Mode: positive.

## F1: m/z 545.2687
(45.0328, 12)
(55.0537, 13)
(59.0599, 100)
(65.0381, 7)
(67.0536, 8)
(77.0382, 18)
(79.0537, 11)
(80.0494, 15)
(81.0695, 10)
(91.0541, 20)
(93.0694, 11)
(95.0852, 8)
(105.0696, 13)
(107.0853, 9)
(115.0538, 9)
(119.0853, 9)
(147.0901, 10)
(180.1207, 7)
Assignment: Low-mass fragments fit 91.0541 C7H7+, 80.0494 C5H6N+, 77.0382 C6H5+. No confident formula. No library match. Elutes at 525 s.

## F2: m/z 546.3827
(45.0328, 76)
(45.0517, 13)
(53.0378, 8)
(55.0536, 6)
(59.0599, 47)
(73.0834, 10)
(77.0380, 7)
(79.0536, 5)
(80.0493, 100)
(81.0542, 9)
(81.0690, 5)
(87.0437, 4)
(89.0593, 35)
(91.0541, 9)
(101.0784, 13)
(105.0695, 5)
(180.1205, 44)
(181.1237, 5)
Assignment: Low-mass fragments fit 105.0695 C8H9+, 91.0541 C7H7+, 80.0493 C5H6N+. No confident formula. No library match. Elutes at 512 s.

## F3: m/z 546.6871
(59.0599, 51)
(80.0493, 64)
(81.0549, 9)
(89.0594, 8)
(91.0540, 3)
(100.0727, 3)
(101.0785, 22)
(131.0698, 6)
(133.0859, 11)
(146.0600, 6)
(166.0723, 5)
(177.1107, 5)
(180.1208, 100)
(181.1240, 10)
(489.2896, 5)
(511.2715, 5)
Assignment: Low-mass fragments fit 89.0594 C4H9O2+, 80.0493 C5H6N+. No confident formula. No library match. Elutes at 517 s.

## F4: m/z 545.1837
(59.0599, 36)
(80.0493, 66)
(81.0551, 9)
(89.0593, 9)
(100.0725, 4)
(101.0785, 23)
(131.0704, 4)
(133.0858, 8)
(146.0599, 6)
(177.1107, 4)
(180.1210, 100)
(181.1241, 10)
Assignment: Low-mass fragments fit 146.0599 C9H8NO+, 89.0593 C4H9O2+, 80.0493 C5H6N+. No confident formula. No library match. Elutes at 517 s.

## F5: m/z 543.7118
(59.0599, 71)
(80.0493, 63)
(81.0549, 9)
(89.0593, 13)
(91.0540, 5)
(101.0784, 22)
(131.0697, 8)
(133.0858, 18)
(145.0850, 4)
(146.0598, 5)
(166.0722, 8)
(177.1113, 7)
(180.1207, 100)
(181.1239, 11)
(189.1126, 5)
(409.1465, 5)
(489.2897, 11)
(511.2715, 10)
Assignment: Low-mass fragments fit 166.0722 C6H8N5O+, 89.0593 C4H9O2+, 80.0493 C5H6N+. No confident formula. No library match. Elutes at 518 s.

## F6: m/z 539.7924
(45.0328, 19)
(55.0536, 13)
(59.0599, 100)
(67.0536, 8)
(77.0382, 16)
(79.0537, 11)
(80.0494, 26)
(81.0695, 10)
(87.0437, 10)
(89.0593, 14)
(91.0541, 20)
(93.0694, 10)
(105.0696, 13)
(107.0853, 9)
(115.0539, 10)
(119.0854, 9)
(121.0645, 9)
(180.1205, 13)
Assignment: Low-mass fragments fit 91.0541 C7H7+, 80.0494 C5H6N+, 77.0382 C6H5+. No confident formula. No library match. Elutes at 522 s.

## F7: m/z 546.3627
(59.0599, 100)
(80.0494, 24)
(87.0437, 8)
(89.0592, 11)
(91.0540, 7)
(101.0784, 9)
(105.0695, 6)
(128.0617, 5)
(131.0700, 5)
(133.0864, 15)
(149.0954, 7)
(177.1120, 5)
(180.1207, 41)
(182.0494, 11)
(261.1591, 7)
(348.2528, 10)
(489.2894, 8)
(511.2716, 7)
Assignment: Low-mass fragments fit 91.0540 C7H7+, 87.0437 C4H7O2+, 80.0494 C5H6N+. No confident formula. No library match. Elutes at 521 s.

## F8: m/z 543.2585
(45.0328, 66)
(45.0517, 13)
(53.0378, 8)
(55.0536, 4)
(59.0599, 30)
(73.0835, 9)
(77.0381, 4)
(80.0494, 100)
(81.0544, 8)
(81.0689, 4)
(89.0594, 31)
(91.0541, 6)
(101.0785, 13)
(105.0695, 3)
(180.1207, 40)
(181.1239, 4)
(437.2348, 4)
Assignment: Low-mass fragments fit 91.0541 C7H7+, 89.0594 C4H9O2+, 80.0494 C5H6N+. No confident formula. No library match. Elutes at 513 s.

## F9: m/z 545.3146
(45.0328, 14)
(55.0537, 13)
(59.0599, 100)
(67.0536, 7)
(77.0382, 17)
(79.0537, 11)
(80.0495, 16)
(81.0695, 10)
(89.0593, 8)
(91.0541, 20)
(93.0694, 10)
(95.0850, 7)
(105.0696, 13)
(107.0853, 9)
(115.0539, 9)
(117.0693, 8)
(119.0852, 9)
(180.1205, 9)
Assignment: Low-mass fragments fit 91.0541 C7H7+, 80.0495 C5H6N+, 77.0382 C6H5+. No confident formula. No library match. Elutes at 524 s.

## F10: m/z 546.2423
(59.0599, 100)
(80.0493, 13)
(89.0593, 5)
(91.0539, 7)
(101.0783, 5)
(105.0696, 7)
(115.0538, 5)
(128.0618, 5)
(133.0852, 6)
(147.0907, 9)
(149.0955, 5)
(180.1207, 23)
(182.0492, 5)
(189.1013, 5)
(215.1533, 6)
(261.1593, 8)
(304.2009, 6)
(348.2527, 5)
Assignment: Low-mass fragments fit 105.0696 C8H9+, 91.0539 C7H7+, 80.0493 C5H6N+. No confident formula. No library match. Elutes at 524 s.

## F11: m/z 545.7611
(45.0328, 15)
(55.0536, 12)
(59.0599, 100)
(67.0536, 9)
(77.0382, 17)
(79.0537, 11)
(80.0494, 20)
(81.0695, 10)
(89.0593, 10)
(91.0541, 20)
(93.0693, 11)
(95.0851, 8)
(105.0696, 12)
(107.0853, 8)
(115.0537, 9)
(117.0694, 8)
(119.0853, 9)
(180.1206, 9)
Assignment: Low-mass fragments fit 91.0541 C7H7+, 80.0494 C5H6N+, 77.0382 C6H5+. No confident formula. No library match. Elutes at 523 s.

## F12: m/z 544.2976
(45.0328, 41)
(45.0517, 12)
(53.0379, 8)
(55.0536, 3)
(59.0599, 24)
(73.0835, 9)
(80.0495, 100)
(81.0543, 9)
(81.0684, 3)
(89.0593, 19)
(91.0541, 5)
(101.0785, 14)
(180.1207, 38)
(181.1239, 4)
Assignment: Ion formula probably C24H42N5O9+. The call may need more than this one scan. Estimated probability 0.62. Elutes at 515 s.

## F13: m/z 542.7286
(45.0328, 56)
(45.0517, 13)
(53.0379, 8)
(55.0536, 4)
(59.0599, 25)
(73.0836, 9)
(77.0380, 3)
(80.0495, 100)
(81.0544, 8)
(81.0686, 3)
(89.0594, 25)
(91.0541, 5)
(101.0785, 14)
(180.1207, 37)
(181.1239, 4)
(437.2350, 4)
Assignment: Low-mass fragments fit 91.0541 C7H7+, 89.0594 C4H9O2+, 80.0495 C5H6N+. No confident formula. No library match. Elutes at 514 s.

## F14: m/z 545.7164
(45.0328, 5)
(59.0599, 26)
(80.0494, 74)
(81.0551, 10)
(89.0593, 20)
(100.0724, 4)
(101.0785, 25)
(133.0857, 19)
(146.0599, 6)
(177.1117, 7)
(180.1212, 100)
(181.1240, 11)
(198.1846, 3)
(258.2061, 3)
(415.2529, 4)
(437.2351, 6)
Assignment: Low-mass fragments fit 89.0593 C4H9O2+, 80.0494 C5H6N+, 59.0599 C2H7N2+. No confident formula. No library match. Elutes at 515 s.

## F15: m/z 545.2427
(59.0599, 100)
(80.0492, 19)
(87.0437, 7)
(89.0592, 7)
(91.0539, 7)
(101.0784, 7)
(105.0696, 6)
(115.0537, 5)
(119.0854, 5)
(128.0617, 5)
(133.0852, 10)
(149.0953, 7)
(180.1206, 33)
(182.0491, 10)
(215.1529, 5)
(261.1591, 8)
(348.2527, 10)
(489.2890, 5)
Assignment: Low-mass fragments fit 91.0539 C7H7+, 87.0437 C4H7O2+, 80.0492 C5H6N+. No confident formula. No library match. Elutes at 522 s.

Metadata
Study organism: Water
Material: river water passive sampler extract
Method: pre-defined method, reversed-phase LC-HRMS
